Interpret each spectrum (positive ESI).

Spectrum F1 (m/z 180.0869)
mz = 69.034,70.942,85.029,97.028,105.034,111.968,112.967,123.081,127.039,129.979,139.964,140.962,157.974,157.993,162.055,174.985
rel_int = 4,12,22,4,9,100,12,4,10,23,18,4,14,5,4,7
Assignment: Best ion formula, uncertain: C6H14NO5+. Much of the strong signal is not assigned to this ion. RT 597 s.

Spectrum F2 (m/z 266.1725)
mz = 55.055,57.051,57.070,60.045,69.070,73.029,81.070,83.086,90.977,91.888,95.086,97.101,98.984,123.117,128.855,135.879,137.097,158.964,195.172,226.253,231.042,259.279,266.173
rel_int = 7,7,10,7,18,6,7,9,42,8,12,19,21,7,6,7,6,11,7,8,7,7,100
assignment = C4H7+,-,C4H9+,C2H6NO+,C5H9+,C3H5O2+,C6H9+,C6H11+,-,-,C7H11+,C7H13+,-,C9H15+,-,-,C9H13O+,-,C11H24NaO+ (C2HNO2 lost),-,-,-,C13H25NNaO3+ (precursor)
Assignment: C13H25NNaO3+; most likely C13H25NO3 as [M+Na]+. No structure assigned. Class: Fatty Acyls. This ion alone may not settle the call. RT 401 s.

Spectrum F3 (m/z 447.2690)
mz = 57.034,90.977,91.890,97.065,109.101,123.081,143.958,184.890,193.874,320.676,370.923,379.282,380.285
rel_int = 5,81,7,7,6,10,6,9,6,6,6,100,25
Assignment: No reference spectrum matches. No formula scored well. Low-mass fragments fit 123.081 C8H11O+, 109.101 C8H13+, 97.065 C6H9O+. RT 403 s.

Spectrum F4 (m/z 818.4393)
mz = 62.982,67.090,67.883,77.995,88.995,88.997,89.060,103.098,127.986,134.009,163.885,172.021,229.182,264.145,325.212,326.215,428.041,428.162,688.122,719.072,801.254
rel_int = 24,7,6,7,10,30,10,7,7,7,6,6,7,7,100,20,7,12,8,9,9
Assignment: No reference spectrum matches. No formula scored well. Low-mass fragments fit 103.098 C3H11N4+, 89.060 C4H9O2+. RT 380 s.

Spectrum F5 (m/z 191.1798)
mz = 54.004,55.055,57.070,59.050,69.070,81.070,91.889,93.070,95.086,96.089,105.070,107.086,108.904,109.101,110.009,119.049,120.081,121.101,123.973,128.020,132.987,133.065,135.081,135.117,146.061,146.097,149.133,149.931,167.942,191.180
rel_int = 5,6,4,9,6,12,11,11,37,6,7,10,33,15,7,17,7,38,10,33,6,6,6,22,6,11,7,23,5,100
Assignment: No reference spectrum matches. No formula scored well. Precursor loses C3H6 to 149.133, C4H8 to 135.117. Low-mass fragments fit 149.133 C11H17+, 135.117 C10H15+, 121.101 C9H13+, 109.101 C8H13+, 107.086 C8H11+, 105.070 C8H9+, 95.086 C7H11+, 93.070 C7H9+, 81.070 C6H9+, 69.070 C5H9+, 57.070 C4H9+, 55.055 C4H7+. RT 390 s.

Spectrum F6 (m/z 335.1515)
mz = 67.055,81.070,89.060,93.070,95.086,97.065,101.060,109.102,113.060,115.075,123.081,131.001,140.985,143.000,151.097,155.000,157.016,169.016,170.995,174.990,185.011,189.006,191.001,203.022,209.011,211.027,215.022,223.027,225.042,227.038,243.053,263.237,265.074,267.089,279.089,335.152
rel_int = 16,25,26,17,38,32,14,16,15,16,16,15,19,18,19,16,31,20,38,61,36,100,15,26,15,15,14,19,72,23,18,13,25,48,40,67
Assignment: Likely metal adduct ion. RT 383 s.

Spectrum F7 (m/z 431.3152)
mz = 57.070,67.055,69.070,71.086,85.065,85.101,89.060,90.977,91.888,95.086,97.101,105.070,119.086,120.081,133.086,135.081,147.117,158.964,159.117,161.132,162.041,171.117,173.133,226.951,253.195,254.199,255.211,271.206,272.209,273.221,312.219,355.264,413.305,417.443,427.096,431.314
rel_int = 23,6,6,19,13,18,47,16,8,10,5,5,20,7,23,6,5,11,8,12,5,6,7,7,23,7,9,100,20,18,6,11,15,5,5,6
assignment = C4H9+,C5H7+,C5H9+,C5H11+,C5H9O+,C6H13+,-,-,-,C7H11+,C7H13+,C8H9+,C9H11+,-,-,C9H11O+,C11H15+,-,C12H15+,C12H17+,-,C13H15+,C13H17+,-,C19H25+,-,C19H27+,C19H27O+,-,C19H29O+,-,C24H35O2+ (C3H8O2 lost),C27H41O3+ (H2O lost),-,-,C27H43O4+ (precursor)
Assignment: C27H43O4+; most likely C27H42O4 as [M+H]+. No structure assigned. RT 360 s.
Chance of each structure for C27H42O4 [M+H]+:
1beta-Hydroxycrabbogenin, C=C1CCC2(OC1)OC1CC3C4CCC5CC(O)CC(O)C5(C)C4CCC3(C)C1C2C 9%
CC1C2C(CC3C4CCC5CC(O)CCC5(C)C4C=CC32C)OC12CCC(C)(O)CO2 5%
C=C1COC2(OC3CC4C5CCC6CC(O)CCC6(C)C5CCC4(C)C3C2C)C(O)C1 (in silico) 4%
Nuatigenin, CC1C2C(CC3C4CC=C5CC(O)CCC5(C)C4CCC32C)OC12CCC(C)(CO)O2 3%
something else 79%

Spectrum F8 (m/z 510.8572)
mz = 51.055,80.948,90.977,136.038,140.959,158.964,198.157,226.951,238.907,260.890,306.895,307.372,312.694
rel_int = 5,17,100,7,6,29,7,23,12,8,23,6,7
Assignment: Likely inorganic or metal-containing ion. RT 501 s.

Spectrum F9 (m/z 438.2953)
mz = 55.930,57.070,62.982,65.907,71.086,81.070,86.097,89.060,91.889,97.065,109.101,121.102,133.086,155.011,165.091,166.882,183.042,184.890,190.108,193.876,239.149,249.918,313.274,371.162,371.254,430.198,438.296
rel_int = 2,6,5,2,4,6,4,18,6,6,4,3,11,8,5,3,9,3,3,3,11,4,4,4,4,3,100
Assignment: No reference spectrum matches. No formula scored well. Low-mass fragments fit 133.086 C6H13O3+, 121.102 C9H13+, 109.101 C8H13+, 97.065 C6H9O+, 89.060 C4H9O2+, 86.097 C5H12N+, 81.070 C6H9+, 71.086 C5H11+, 57.070 C4H9+. Possible markers: 133.086 (polyethylene glycol unit), 89.060 (polyethylene glycol unit), 86.097 (leucine or isoleucine immonium). RT 400 s.

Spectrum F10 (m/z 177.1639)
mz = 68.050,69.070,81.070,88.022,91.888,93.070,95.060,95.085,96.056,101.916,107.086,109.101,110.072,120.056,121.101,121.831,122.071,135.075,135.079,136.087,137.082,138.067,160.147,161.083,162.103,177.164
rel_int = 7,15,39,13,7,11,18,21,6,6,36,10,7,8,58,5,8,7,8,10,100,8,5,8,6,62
assignment = -,C5H9+,C6H9+ (C7H12 lost),-,-,C7H9+ (C6H12 lost),-,C7H11+ (C6H10 lost),-,-,C8H11+ (C5H10 lost),C8H13+ (C5H8 lost),-,-,C9H13+ (C4H8 lost),-,-,-,-,-,-,-,-,-,-,C13H21+ (precursor)
Assignment: Best ion formula, uncertain: C13H21+. RT 413 s.

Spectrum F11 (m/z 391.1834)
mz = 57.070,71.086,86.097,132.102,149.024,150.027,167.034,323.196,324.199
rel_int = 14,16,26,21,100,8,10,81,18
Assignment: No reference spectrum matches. No formula scored well. Low-mass fragments fit 132.102 C6H14NO2+, 86.097 C5H12N+, 71.086 C5H11+, 57.070 C4H9+. Possible markers: 86.097 (leucine or isoleucine immonium). RT 384 s.

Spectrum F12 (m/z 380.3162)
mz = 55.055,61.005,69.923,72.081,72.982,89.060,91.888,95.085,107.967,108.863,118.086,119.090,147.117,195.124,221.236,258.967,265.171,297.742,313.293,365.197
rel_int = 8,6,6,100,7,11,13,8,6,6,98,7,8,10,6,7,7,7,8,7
assignment = C4H7+,-,-,C4H10N+,-,-,-,C7H11+,-,-,C5H12NO2+,-,C11H15+,-,-,-,-,-,-,-
Assignment: A weak lead: FA 18:2 amide of norvaline, C23H41NO3, [M+H]+. RT 389 s.

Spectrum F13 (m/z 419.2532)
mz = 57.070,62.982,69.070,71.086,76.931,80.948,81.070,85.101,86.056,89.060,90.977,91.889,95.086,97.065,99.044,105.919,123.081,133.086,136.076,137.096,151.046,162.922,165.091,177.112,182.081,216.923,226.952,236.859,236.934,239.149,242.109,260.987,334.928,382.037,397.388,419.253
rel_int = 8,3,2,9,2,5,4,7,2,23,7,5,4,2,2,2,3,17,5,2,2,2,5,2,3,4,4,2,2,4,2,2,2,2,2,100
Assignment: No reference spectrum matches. No formula scored well. Low-mass fragments fit 137.096 C9H13O+, 136.076 C8H10NO+, 133.086 C6H13O3+, 123.081 C8H11O+, 99.044 C5H7O2+, 97.065 C6H9O+, 95.086 C7H11+, 89.060 C4H9O2+, 85.101 C6H13+, 81.070 C6H9+, 71.086 C5H11+, 69.070 C5H9+, 57.070 C4H9+. Possible markers: 136.076 (tyrosine immonium), 133.086 (polyethylene glycol unit), 89.060 (polyethylene glycol unit). RT 373 s.
